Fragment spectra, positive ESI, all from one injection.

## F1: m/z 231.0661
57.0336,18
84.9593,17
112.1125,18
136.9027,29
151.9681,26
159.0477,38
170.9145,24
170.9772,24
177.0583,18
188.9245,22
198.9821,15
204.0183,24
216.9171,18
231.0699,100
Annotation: Low-mass fragments fit 57.0336 C3H5O+. No confident formula. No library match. The spectrum may be mixed. RT 239 s. Energy setting: 32.

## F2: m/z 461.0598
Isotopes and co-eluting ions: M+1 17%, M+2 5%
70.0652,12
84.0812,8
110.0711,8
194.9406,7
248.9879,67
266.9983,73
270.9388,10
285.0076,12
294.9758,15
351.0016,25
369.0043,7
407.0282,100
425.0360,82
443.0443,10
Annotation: Neutral losses: 3 H2O to 407.0282. Low-mass fragments fit 110.0711 C5H8N3+, 84.0812 C5H10N+, 70.0652 C4H8N+. No confident formula. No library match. RT 240 s. Energy setting: 32.

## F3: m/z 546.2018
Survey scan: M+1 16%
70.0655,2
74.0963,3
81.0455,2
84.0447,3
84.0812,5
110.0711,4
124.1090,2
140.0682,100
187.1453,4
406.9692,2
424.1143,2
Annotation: Low-mass fragments fit 84.0812 C5H10N+. No confident formula. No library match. RT 240 s. Energy setting: 32.

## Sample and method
Sample origin: Homo sapiens
MS platform: Thermo Q Exactive HF-X Orbitrap
Study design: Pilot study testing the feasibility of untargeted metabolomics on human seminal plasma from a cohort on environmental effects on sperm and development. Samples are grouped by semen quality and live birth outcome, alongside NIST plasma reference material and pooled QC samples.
This injection: birth outcome: Not-live birth; material: seminal plasma; clinical group: low semen quality; seminal quality: LSQ
Title: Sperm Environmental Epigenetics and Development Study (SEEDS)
